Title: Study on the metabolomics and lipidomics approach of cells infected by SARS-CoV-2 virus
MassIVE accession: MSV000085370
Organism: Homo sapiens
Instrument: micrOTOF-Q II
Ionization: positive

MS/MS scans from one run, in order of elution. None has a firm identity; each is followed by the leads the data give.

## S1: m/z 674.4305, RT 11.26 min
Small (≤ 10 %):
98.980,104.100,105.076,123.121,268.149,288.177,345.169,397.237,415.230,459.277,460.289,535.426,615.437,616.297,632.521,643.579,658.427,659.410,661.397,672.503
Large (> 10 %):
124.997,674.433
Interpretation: Tentative composition C35H65NO9P+. This scan alone may not settle the call.

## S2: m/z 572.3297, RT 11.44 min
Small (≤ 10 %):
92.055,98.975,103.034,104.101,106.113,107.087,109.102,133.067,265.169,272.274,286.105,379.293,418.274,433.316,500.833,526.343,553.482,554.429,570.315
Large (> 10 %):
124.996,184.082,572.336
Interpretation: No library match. No formula scored well. By mass alone: 109.102 C8H13+.

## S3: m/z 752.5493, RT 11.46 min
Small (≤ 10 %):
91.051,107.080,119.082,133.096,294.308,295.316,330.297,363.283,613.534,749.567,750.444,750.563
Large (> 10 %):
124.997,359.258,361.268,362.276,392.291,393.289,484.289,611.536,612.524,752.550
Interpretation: Composition C43H79NO7P+; not identified further. Class: Glycerophospholipids. This scan alone may not settle the call. Confidence 0.96.
Peak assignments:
m/z 330.297 C19H40NO3+
m/z 359.258 C23H35O3+
m/z 484.289 C26H45O6P+•
m/z 611.536 C41H71O3+
m/z 752.550 C43H79NO7P+ (precursor)

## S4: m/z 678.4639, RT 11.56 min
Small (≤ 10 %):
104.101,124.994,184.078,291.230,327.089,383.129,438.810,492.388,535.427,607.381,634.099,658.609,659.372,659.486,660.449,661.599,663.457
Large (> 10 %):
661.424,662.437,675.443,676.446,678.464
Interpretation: Tentative composition C35H69NO9P+. This scan alone may not settle the call.

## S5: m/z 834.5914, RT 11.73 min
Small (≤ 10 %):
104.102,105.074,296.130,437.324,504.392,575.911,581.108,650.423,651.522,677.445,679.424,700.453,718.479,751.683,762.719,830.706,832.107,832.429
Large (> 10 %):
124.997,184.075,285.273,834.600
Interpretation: Likely formula C48H84NO8P ([M+H]+, ion C48H85NO8P+).

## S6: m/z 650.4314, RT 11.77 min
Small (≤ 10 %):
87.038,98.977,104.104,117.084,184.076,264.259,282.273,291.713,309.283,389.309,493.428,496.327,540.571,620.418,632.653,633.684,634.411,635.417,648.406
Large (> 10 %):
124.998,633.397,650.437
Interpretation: Tentative composition C33H65NO9P+. This scan alone may not settle the call.

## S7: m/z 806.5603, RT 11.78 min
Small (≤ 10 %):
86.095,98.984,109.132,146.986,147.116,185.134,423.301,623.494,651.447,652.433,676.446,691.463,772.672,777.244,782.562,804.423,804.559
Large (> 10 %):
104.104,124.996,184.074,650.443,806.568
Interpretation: Likely the lipid PC 38:6 (C46H80NO8P, [M+H]+).

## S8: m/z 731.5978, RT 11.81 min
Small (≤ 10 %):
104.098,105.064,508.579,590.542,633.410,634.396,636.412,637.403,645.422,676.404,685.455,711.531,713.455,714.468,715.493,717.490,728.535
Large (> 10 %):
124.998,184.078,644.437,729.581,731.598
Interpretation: Tentative composition C41H84N2O6P+.
